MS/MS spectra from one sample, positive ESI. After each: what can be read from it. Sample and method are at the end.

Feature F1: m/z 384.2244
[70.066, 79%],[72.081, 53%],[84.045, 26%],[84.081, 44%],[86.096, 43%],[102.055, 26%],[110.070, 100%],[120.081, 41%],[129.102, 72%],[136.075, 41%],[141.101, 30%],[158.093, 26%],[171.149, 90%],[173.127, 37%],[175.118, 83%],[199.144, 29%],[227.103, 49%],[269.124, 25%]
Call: Small ions: 171.149 C9H19N2O+, 136.075 C8H10NO+, 129.102 C6H13N2O+, 120.081 C8H10N+, 110.070 C5H8N3+, 102.055 C4H8NO2+, 86.096 C5H12N+, 84.045 C4H6NO+, 72.081 C4H10N+. Commonly read as 136.075 (tyrosine immonium), 120.081 (phenylalanine immonium), 110.070 (histidine immonium), though other structures fit. tR 3.5 min.

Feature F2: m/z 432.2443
[84.044, 33%] C4H6NO+,[86.096, 57%] C5H12N+,[102.055, 34%] C4H8NO2+,[110.070, 78%],[129.102, 74%] C6H13N2O+,[132.101, 60%] C6H14NO2+,[136.075, 51%] C8H10NO+,[140.070, 100%] C7H10NO2+,[145.098, 33%],[147.075, 36%] C5H11N2O3+,[157.097, 35%] C7H13N2O2+,[171.113, 32%] C8H15N2O2+,[173.092, 37%] C7H13N2O3+,[184.108, 92%] C8H14N3O2+,[185.091, 62%] C8H13N2O3+,[203.102, 72%] C8H15N2O4+,[212.101, 46%] C9H14N3O3+,[244.163, 35%] C11H22N3O3+
Call: Best ion formula, uncertain: C18H34N5O7+. tR 3.5 min.
Ranked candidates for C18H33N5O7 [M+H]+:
- CC(C)CC(NC(=O)C(C)NC(=O)C(NC(=O)C(N)CCC(N)=O)C(C)O)C(=O)O (in silico): 5%
- Ala-Leu-Thr-Gln, CC(C)CC(NC(=O)C(C)N)C(=O)NC(C(=O)NC(CCC(N)=O)C(=O)O)C(C)O: 3%
- CCC(C)C(NC(=O)C(C)NC(=O)C(NC(=O)C(N)CCC(N)=O)C(C)O)C(=O)O (in silico): 3%
- none of these: 89%

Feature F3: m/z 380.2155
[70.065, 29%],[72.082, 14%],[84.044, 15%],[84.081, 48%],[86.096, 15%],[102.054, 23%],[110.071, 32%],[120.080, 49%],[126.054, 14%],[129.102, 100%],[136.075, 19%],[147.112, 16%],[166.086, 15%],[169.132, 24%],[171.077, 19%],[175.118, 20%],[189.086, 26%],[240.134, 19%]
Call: Small ions: 147.112 C6H15N2O2+, 129.102 C6H13N2O+, 120.080 C8H10N+, 102.054 C4H8NO2+, 86.096 C5H12N+, 84.081 C5H10N+, 84.044 C4H6NO+, 70.065 C4H8N+. Commonly read as 120.080 (phenylalanine immonium), 84.081 (lysine or pipecolate immonium), 84.044 (glutamate or glutamine fragment), though other structures fit. tR 3.5 min.

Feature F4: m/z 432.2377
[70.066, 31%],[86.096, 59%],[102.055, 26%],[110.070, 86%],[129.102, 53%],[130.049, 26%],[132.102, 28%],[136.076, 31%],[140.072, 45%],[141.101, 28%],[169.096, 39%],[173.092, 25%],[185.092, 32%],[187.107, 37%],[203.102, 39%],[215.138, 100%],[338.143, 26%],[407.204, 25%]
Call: Small ions: 136.076 C8H10NO+, 132.102 C6H14NO2+, 130.049 C5H8NO3+, 110.070 C5H8N3+, 102.055 C4H8NO2+, 86.096 C5H12N+. Commonly read as 136.076 (tyrosine immonium), 110.070 (histidine immonium), 86.096 (leucine or isoleucine immonium), though other structures fit. tR 3.6 min.

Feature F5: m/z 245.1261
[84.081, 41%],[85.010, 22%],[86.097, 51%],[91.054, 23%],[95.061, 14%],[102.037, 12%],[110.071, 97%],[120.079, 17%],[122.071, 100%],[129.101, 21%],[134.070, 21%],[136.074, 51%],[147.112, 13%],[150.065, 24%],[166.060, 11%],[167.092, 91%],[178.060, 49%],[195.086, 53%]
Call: Small ions: 91.054 C7H7+, 86.097 C5H12N+, 84.081 C5H10N+. Commonly read as 91.054 (benzyl or tropylium), 86.097 (leucine or isoleucine immonium), 84.081 (lysine or pipecolate immonium), though other structures fit. tR 3.6 min.

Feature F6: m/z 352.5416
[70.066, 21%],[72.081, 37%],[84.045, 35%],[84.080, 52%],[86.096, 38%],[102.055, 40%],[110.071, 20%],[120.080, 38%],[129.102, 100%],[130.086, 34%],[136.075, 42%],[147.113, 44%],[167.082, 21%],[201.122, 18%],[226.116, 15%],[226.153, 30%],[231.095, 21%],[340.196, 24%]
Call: Small ions: 136.075 C8H10NO+, 130.086 C6H12NO2+, 129.102 C6H13N2O+, 120.080 C8H10N+, 110.071 C5H8N3+, 102.055 C4H8NO2+, 86.096 C5H12N+, 84.080 C5H10N+, 84.045 C4H6NO+, 72.081 C4H10N+. Commonly read as 136.075 (tyrosine immonium), 120.080 (phenylalanine immonium), 110.071 (histidine immonium), though other structures fit. tR 3.6 min.

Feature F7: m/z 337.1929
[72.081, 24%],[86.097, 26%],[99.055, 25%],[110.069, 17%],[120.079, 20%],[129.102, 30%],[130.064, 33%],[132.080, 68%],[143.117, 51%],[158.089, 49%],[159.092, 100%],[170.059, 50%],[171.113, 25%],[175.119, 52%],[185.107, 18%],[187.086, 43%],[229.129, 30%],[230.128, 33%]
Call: Small ions: 132.080 C9H10N+, 129.102 C6H13N2O+, 99.055 C4H7N2O+, 72.081 C4H10N+. tR 3.7 min.

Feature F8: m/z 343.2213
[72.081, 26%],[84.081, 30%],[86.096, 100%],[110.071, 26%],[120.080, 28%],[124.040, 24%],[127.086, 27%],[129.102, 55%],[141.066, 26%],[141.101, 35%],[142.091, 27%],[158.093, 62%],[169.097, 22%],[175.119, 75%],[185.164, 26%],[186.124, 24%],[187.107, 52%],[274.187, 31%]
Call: Small ions: 141.066 C6H9N2O2+, 129.102 C6H13N2O+, 120.080 C8H10N+, 86.096 C5H12N+, 84.081 C5H10N+, 72.081 C4H10N+. Commonly read as 120.080 (phenylalanine immonium), 86.096 (leucine or isoleucine immonium), 84.081 (lysine or pipecolate immonium), though other structures fit. tR 3.7 min.

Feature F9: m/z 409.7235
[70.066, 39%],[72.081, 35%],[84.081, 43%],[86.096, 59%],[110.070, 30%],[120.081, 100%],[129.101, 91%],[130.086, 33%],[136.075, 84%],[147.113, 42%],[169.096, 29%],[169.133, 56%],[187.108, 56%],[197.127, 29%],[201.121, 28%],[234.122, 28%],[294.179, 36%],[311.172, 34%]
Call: Small ions: 169.133 C9H17N2O+, 136.075 C8H10NO+, 130.086 C6H12NO2+, 120.081 C8H10N+, 86.096 C5H12N+, 84.081 C5H10N+, 72.081 C4H10N+. Commonly read as 136.075 (tyrosine immonium), 120.081 (phenylalanine immonium), 86.096 (leucine or isoleucine immonium), though other structures fit. tR 3.8 min.

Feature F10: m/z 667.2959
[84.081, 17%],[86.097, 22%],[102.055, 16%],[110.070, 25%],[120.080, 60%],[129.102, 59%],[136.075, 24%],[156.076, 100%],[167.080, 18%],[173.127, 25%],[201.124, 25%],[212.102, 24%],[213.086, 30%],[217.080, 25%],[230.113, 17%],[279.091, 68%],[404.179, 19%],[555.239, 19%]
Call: Small ions: 136.075 C8H10NO+, 129.102 C6H13N2O+, 120.080 C8H10N+, 86.097 C5H12N+, 84.081 C5H10N+. Commonly read as 136.075 (tyrosine immonium), 120.080 (phenylalanine immonium), 86.097 (leucine or isoleucine immonium), though other structures fit. tR 3.9 min.

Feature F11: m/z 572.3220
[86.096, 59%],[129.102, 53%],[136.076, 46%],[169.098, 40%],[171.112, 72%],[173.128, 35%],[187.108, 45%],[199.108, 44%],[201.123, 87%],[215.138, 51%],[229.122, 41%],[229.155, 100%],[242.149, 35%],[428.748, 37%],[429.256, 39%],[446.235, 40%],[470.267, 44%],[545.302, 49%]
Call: Small ions: 173.128 C8H17N2O2+, 171.112 C8H15N2O2+, 136.076 C8H10NO+, 129.102 C6H13N2O+, 86.096 C5H12N+. Commonly read as 136.076 (tyrosine immonium), 86.096 (leucine or isoleucine immonium), though other structures fit. tR 4.0 min.

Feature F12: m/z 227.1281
[79.055, 7%],[93.070, 9%] C7H9+,[96.044, 18%],[97.029, 6%],[113.071, 36%],[119.086, 14%] C9H11+,[121.101, 33%] C9H13+,[126.056, 11%],[131.085, 12%] C10H11+,[135.116, 17%] C10H15+,[139.046, 8%],[145.101, 13%] C11H13+,[149.097, 7%],[156.077, 100%],[157.063, 11%],[157.077, 10%],[163.110, 16%] C11H15O+,[191.106, 11%] C12H15O2+
Call: Best ion formula, uncertain: C12H19O4+. tR 4.0 min.

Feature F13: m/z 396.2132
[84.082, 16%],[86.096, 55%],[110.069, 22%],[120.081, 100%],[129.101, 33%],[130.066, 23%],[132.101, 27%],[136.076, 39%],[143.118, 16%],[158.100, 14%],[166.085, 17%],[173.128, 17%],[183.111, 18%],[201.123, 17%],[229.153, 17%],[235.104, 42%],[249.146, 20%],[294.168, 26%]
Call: Small ions: 173.128 C8H17N2O2+, 143.118 C7H15N2O+, 120.081 C8H10N+, 86.096 C5H12N+. Commonly read as 120.081 (phenylalanine immonium), 86.096 (leucine or isoleucine immonium), though other structures fit. tR 4.2 min.

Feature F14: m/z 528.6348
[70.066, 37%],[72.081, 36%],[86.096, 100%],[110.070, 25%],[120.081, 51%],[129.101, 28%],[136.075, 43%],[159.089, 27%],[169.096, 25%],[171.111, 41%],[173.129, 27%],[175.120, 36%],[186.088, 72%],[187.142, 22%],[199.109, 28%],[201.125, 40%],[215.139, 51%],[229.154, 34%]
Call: Small ions: 136.075 C8H10NO+, 120.081 C8H10N+, 86.096 C5H12N+, 72.081 C4H10N+. Commonly read as 136.075 (tyrosine immonium), 120.081 (phenylalanine immonium), 86.096 (leucine or isoleucine immonium), though other structures fit. tR 4.3 min.

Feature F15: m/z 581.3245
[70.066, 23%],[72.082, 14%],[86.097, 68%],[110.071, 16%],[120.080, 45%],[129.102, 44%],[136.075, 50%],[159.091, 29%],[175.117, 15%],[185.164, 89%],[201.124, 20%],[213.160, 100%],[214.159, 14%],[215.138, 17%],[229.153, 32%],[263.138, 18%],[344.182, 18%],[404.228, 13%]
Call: Small ions: 159.091 C10H11N2+, 129.102 C6H13N2O+, 120.080 C8H10N+, 110.071 C5H8N3+. Commonly read as 159.091 (tryptophan immonium), 120.080 (phenylalanine immonium), 110.071 (histidine immonium), though other structures fit. tR 4.4 min.

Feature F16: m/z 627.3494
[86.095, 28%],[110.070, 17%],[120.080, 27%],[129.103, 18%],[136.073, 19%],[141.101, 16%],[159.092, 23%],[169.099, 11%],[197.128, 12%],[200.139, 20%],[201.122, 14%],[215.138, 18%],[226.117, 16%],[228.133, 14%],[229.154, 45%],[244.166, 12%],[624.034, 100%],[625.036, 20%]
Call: Small ions: 120.080 C8H10N+, 110.070 C5H8N3+. Commonly read as 120.080 (phenylalanine immonium), 110.070 (histidine immonium), though other structures fit. tR 4.4 min.

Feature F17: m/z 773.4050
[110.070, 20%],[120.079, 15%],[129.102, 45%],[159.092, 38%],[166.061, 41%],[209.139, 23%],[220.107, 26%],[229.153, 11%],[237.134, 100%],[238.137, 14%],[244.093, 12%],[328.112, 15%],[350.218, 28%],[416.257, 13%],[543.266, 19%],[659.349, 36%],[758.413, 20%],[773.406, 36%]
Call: Small ions: 159.092 C10H11N2+, 129.102 C6H13N2O+, 110.070 C5H8N3+. Commonly read as 159.092 (tryptophan immonium), 110.070 (histidine immonium), though other structures fit. tR 4.4 min.

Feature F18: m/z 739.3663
[86.097, 17%] C5H12N+,[120.081, 18%] C8H10N+,[129.103, 12%] C6H13N2O+,[136.075, 18%] C8H10NO+,[199.108, 12%],[201.122, 10%] C9H17N2O3+,[227.102, 36%],[243.134, 17%],[283.142, 19%],[298.140, 9%] C13H20N3O5+,[311.138, 23%] C18H19N2O3+,[358.197, 100%],[359.199, 12%],[371.221, 20%],[382.176, 10%] C21H24N3O4+,[389.229, 36%],[390.237, 9%] C21H32N3O4+,[429.233, 14%] C19H33N4O7+
Call: Likely formula C37H50N6O10 ([M+H]+, ion C37H51N6O10+). Likely class: Polypeptides. tR 4.5 min.

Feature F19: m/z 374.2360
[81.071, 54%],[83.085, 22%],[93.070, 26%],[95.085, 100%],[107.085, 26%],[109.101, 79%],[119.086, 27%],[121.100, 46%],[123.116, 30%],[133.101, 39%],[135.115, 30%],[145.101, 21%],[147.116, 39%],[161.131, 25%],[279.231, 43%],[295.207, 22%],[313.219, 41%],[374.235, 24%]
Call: Small ions: 161.131 C12H17+, 147.116 C11H15+, 145.101 C11H13+, 133.101 C10H13+, 123.116 C9H15+, 121.100 C9H13+, 119.086 C9H11+, 109.101 C8H13+, 107.085 C8H11+, 95.085 C7H11+, 93.070 C7H9+, 83.085 C6H11+. tR 5.0 min.

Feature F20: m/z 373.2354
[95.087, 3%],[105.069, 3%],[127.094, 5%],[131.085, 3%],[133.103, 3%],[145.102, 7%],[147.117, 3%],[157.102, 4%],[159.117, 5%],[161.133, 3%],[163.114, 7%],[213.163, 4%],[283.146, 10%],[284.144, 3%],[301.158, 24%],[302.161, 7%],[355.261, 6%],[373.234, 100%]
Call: Likely formula C21H34O4 ([M+Na]+, ion C21H34NaO4+). tR 5.2 min.

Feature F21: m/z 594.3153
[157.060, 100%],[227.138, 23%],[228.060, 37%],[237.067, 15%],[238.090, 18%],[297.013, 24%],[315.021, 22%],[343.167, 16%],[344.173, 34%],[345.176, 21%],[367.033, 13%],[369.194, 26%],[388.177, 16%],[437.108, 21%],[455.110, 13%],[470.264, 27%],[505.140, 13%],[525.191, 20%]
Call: Small ions: 157.060 C6H9N2O3+. tR 5.2 min.

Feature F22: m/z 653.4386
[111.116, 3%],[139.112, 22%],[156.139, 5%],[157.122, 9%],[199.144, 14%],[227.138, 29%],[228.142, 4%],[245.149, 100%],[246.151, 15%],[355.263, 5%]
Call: Small ions: 157.122 C9H17O2+, 139.112 C9H15O+. tR 5.4 min.

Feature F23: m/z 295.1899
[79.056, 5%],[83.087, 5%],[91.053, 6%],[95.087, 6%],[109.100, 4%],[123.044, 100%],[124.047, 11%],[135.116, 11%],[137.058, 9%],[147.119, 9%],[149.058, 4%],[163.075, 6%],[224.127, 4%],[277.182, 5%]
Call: Ranked ion formulas (unconfirmed): C17H27O4+ (score 0.76, explains 37%). The first would be C17H26O4 as [M+H]+. Assuming C17H27O4+: assigned ions: 163.075 C10H11O2+, 135.116 C10H15+, 123.044 C7H7O2+, 109.100 C8H13+. tR 6.0 min.

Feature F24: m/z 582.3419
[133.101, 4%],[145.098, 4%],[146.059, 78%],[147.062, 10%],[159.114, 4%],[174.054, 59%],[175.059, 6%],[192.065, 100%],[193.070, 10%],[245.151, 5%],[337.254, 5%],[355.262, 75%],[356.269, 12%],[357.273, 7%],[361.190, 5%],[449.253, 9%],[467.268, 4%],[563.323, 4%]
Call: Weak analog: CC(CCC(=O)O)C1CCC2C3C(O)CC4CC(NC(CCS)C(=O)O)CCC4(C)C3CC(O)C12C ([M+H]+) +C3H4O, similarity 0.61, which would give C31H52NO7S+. tR 6.8 min.

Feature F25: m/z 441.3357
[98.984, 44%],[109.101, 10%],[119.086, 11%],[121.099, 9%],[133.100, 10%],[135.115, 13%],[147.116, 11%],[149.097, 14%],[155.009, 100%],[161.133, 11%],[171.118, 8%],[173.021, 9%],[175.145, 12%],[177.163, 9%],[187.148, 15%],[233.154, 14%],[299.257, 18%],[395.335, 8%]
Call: Ion formula C29H45O3+; adduct and structure open. This ion alone may not settle the call. Much of the strong signal is not assigned to this ion. tR 6.8 min.

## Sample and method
Organism: Rattus norvegicus
Mass spectrometer: impact
Material: cecal content
Method: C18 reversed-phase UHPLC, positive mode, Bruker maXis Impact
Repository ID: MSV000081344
